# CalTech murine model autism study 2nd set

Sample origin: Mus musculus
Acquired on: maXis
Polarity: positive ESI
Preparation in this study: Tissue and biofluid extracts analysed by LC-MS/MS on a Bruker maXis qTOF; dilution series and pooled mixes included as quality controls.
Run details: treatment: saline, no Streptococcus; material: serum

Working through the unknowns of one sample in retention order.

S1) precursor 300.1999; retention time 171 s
283.1711:100 C16H27O2S+; 300.2000:36 precursor; 163.1490:28 C12H19+; 223.1725:24; 131.0890:23 C7H15S+; 141.0935:16; 93.0713:15 C7H9+; 121.1007:15 C9H13+; 284.1847:9; 95.0572:9; 178.9289:8; 205.1559:8; 111.0200:7; 276.9417:7; 123.1203:7; 127.0221:7 C6H7OS+; 197.1476:7; 96.0530:6; 140.0841:6; 228.8549:6; 237.1519:6; 281.0575:6
What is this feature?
Tentative composition C16H30NO2S+. Confidence 0.59.

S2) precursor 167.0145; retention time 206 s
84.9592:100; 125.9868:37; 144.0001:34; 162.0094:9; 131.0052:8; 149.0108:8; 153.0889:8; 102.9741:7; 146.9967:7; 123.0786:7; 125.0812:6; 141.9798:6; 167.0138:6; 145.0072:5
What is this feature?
Reads as manganese adduct ion (MnC6H10NO+). Confidence 0.63.

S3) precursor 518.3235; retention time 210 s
518.3256:100 precursor; 184.0734:75 C5H15NO4P+; 104.1053:25; 124.9978:10; 86.0984:7; 185.0753:7; 507.5262:6; 371.8997:5; 507.5025:5; 187.9996:5; 500.3111:5 C26H47NO6P+; 498.4446:5; 113.1018:5; 194.9657:5; 105.1081:5; 307.0045:4; 399.9266:4; 251.0203:4; 328.9005:4; 372.8897:4; 384.9958:4; 462.1958:4
What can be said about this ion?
C26H49NO7P+; most likely C26H48NO7P as [M+H]+. No structure assigned. Class: Glycerophospholipids. Confidence 0.75.

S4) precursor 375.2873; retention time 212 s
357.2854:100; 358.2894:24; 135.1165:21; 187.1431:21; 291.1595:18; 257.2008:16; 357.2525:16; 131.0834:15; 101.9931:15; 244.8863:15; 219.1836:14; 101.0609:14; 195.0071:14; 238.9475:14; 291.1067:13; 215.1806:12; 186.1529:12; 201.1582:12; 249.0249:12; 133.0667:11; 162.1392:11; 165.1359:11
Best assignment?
Ion formula C24H39O3+; adduct and structure open. A better scan would help confirm this. Much of the strong signal is not assigned to this ion.

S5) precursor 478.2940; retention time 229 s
478.2936:100 precursor; 337.2761:59 C21H37O3+; 460.2896:17; 266.8785:9; 213.0028:8; 104.1093:7; 403.0068:7; 100.0087:6; 79.0571:6; 284.2594:6 C17H34NO2+; 475.8103:6; 184.0722:6 C5H15NO4P+; 373.0724:6; 307.2889:6; 249.2542:5; 316.9690:5; 338.2822:5; 352.2712:5; 131.9732:5; 417.2480:5; 306.2816:5 C20H36NO+; 418.9581:5
Best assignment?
Tentative composition C23H45NO7P+. Class: Glycerophospholipids. Confidence 0.85.

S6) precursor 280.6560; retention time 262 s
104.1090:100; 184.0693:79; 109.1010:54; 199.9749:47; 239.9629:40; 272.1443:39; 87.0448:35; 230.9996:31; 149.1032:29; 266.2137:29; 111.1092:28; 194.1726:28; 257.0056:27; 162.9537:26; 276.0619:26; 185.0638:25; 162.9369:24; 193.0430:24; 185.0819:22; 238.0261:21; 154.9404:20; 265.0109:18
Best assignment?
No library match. Formula: undetermined.

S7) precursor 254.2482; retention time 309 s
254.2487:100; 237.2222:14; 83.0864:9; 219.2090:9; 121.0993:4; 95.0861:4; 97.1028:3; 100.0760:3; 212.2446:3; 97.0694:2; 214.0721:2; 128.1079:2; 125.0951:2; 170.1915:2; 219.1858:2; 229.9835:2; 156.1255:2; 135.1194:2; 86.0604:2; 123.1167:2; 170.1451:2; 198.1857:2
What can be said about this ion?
C16H32NO+; most likely C16H31NO as [M+H]+. No structure assigned.

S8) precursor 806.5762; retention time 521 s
184.0741:100 C5H15NO4P+; 806.5654:30 precursor; 804.5482:13; 125.0007:10 C2H6O4P+; 745.4837:4; 146.9814:3; 621.4855:3; 185.0777:2; 599.4918:2
Annotation?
C46H81NO8P+; most likely C46H80NO8P as [M+H]+. No structure assigned. Class: Glycerophospholipids. Confidence 0.84.

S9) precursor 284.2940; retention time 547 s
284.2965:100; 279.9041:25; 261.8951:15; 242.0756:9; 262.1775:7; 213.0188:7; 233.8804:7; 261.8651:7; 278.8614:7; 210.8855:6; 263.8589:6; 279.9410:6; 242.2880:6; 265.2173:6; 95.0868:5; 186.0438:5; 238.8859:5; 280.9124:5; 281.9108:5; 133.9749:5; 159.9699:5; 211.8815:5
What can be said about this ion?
Tentative composition C18H38NO+.

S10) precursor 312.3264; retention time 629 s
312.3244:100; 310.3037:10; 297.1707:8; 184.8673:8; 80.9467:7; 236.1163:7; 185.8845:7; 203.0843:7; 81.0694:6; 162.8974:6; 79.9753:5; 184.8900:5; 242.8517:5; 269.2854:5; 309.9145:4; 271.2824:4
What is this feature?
Tentative composition C20H42NO+. A better scan would help confirm this.

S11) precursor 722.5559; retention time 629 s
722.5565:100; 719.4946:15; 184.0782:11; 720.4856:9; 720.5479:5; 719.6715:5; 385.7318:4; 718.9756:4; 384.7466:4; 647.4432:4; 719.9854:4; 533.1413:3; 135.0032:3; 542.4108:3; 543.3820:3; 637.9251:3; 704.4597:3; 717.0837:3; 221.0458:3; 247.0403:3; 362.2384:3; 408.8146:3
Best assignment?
Ion formula C40H77NNaO8+; adduct and structure open. Another ion of the same compound would help confirm this.

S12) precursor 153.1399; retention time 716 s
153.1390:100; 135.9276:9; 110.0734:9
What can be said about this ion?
Tentative composition C9H17N2+. A better scan would help confirm this.

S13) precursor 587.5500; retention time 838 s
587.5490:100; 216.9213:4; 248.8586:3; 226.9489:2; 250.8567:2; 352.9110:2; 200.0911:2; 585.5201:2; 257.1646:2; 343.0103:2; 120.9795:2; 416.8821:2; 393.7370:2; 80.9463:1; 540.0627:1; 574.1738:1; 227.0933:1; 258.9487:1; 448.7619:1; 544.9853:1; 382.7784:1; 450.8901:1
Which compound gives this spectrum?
Ion formula C36H72N2NaO2+; adduct and structure open. Another ion of the same compound would help confirm this.

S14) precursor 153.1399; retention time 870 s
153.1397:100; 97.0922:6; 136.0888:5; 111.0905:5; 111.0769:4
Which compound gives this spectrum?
Tentative composition C9H17N2+. A better scan would help confirm this.

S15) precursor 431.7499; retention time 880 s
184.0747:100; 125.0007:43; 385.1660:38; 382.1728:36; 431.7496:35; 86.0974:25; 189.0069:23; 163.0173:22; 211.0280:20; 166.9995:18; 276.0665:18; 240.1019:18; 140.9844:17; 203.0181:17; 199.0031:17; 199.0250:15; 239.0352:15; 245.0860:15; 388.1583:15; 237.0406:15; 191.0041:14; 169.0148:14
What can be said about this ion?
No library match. Formula: undetermined.

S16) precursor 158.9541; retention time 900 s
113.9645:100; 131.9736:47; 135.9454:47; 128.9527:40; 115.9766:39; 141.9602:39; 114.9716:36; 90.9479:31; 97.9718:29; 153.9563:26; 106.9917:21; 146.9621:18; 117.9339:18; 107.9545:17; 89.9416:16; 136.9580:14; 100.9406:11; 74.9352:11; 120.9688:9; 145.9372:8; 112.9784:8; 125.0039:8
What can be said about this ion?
Likely inorganic or metal-containing ion. Confidence 0.80.
